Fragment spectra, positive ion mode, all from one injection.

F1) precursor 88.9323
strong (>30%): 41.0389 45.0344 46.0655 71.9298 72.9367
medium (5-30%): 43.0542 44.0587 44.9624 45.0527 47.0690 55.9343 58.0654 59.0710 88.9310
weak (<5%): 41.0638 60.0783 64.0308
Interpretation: Probably not a sample metabolite as such: iron adduct ion, FeHO2+.

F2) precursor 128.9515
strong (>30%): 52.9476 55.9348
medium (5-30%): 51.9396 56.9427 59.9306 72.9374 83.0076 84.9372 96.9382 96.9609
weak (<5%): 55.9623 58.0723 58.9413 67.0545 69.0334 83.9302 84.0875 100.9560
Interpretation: Likely inorganic or metal-containing ion.

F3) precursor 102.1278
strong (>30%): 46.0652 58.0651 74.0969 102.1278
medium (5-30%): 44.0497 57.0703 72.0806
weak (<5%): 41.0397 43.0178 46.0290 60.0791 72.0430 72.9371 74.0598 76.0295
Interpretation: Likely Triethylamine, CCN(CC)CC (C6H15N, [M+H]+). Likely class: Organonitrogen compounds.
Ranked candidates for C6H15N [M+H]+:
- Triethylamine, CCN(CC)CC 80%
- none of these 20%
Peaks:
- m/z 44.0497 C2H6N+
- m/z 46.0652 C2H8N+
- m/z 57.0703 C4H9+
- m/z 58.0651 C3H8N+
- m/z 72.0806 C4H10N+
- m/z 74.0969 C4H12N+
- m/z 102.1278 C6H16N+ precursor

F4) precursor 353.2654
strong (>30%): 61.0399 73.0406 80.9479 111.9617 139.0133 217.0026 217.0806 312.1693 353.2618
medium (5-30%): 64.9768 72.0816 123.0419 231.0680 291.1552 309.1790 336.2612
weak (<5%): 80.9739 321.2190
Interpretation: By mass alone: 139.0133 C5H3N2O3+, 72.0816 C4H10N+. No formula scored well. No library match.

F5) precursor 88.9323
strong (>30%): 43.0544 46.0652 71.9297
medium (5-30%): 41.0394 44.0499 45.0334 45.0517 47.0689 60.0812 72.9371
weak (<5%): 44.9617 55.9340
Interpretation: Probably not a sample metabolite as such: iron adduct ion, FeHO2+.

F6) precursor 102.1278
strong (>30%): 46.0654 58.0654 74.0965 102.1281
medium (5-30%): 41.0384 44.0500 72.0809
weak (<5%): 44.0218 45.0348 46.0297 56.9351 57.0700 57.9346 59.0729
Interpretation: Likely Triethylamine, CCN(CC)CC (C6H15N, [M+H]+).
Ranked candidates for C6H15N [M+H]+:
- Triethylamine, CCN(CC)CC 80%
- none of these 20%
Peaks:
- m/z 41.0384 C3H5+
- m/z 44.0500 C2H6N+
- m/z 46.0654 C2H8N+
- m/z 58.0654 C3H8N+
- m/z 72.0809 C4H10N+
- m/z 74.0965 C4H12N+
- m/z 102.1281 C6H16N+ precursor

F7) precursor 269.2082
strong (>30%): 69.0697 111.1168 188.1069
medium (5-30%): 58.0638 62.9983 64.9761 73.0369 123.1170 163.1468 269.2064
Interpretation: By mass alone: 69.0697 C5H9+. No formula scored well. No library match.

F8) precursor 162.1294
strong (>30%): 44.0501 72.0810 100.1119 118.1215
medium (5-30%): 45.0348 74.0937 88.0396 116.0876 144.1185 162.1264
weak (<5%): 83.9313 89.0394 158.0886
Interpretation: Neutral losses: H2O to 144.1185, C2H6O to 116.0876. By mass alone: 100.1119 C6H14N+, 72.0810 C4H10N+, 44.0501 C2H6N+. No formula scored well. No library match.

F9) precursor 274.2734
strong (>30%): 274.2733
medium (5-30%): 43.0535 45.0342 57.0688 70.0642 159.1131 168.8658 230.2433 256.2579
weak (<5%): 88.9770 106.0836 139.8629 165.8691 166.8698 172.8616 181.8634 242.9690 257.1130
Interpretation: Ion C16H36NO2+, likely [M+H]+ of C16H35NO2; structure open.

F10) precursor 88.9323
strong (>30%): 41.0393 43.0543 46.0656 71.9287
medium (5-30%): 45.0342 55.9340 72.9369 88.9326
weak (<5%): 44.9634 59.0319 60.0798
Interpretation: Probably not a sample metabolite as such: iron adduct ion, FeHO2+.

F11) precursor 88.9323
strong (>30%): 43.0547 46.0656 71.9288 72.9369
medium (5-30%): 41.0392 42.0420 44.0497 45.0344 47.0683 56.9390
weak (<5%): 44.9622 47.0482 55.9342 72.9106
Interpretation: Probably not a sample metabolite as such: iron adduct ion, FeHO2+.

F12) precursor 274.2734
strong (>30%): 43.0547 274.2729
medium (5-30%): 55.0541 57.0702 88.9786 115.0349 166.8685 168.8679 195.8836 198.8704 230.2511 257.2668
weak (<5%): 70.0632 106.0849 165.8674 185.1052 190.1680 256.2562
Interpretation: The ion is C16H36NO2+.

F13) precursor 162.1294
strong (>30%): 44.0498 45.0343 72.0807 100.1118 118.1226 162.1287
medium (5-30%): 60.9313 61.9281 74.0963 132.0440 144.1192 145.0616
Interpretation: By mass alone: 100.1118 C6H14N+, 74.0963 C4H12N+, 72.0807 C4H10N+, 44.0498 C2H6N+. No formula scored well. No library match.

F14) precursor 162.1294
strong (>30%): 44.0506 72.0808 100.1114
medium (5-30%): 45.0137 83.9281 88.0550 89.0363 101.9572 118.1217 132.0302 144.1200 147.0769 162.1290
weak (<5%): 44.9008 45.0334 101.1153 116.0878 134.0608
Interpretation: By mass alone: 100.1114 C6H14N+, 72.0808 C4H10N+. No formula scored well. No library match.

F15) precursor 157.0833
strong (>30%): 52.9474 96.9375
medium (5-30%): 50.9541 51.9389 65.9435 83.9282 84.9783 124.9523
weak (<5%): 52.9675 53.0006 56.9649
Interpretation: Likely inorganic or metal-containing ion.

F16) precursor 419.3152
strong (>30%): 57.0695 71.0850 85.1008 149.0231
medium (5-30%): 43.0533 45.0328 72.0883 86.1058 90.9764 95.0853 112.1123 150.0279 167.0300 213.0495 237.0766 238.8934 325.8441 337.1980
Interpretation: Tentatively Diisononyl phthalate, CC(C)CCCCCCOC(=O)c1ccccc1C(=O)OCCCCCCC(C)C or a related isomer (C26H42O4, [M+H]+).
Ranked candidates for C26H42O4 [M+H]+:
- Diisononyl phthalate, CC(C)CCCCCCOC(=O)c1ccccc1C(=O)OCCCCCCC(C)C 36%
- Bis(3,5,5-trimethylhexyl) phthalate, CC(CCOC(=O)c1ccccc1C(=O)OCCC(C)CC(C)(C)C)CC(C)(C)C 9%
- CC(C)CCCCCCCOC(=O)c1ccccc1C(=O)OCCCCCC(C)C 6%
- Dinonyl phthalate, CCCCCCCCCOC(=O)c1ccccc1C(=O)OCCCCCCCCC 3%
- bis(2,6-dimethylheptyl) benzene-1,2-dicarboxylate, CC(C)CCCC(C)COC(=O)c1ccccc1C(=O)OCC(C)CCCC(C)C 3%
- none of these 43%
Peaks:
- m/z 43.0533 C3H7+
- m/z 45.0328 C2H5O+
- m/z 57.0695 C4H9+
- m/z 71.0850 C5H11+
- m/z 85.1008 C6H13+
- m/z 95.0853 C7H11+
- m/z 149.0231 C8H5O3+

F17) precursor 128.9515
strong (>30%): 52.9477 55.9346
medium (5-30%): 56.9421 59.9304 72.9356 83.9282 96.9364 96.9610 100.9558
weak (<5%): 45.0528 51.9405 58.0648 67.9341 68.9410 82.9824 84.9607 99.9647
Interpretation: Likely inorganic or metal-containing ion.

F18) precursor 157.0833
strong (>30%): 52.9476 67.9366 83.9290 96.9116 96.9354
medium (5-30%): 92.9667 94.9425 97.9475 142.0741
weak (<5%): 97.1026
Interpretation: Likely inorganic or metal-containing ion.

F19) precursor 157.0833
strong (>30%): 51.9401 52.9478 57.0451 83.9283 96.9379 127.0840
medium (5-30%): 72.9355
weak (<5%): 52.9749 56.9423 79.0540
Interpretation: Likely inorganic or metal-containing ion.

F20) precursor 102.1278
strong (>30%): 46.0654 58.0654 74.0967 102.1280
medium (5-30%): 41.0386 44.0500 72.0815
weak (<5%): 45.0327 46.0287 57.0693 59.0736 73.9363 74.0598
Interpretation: Likely Triethylamine, CCN(CC)CC (C6H15N, [M+H]+).
Ranked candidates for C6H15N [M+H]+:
- Triethylamine, CCN(CC)CC 80%
- none of these 20%
Peaks:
- m/z 41.0386 C3H5+
- m/z 44.0500 C2H6N+
- m/z 46.0654 C2H8N+
- m/z 57.0693 C4H9+
- m/z 58.0654 C3H8N+
- m/z 72.0815 C4H10N+
- m/z 74.0967 C4H12N+
- m/z 102.1280 C6H16N+ precursor

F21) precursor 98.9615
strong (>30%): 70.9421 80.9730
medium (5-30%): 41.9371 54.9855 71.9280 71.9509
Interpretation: Likely inorganic or metal-containing ion.

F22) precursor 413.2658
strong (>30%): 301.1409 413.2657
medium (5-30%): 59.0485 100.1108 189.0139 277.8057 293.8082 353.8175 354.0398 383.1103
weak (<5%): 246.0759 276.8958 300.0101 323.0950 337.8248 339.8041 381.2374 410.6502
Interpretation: Tentatively Diisooctyl phthalate, CC(C)CCCCCOC(=O)c1ccccc1C(=O)OCCCCCC(C)C or a related isomer (C24H38O4, [M+Na]+).

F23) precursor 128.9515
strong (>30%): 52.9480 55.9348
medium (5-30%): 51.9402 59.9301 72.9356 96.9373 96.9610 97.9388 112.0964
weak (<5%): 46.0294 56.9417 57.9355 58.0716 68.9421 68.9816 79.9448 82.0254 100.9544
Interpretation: Likely inorganic or metal-containing ion.

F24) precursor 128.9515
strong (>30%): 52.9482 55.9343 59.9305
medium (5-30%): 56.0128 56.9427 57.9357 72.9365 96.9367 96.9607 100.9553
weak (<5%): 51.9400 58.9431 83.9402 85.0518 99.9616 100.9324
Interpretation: Likely inorganic or metal-containing ion.

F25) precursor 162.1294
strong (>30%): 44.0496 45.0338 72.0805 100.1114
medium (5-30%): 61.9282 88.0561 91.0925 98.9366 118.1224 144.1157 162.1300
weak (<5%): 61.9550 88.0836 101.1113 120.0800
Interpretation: By mass alone: 100.1114 C6H14N+, 72.0805 C4H10N+, 44.0496 C2H6N+. No formula scored well. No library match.

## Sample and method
Species: Homo sapiens
Mass spectrometer: 6545 Q-TOF LC/MS
Dataset: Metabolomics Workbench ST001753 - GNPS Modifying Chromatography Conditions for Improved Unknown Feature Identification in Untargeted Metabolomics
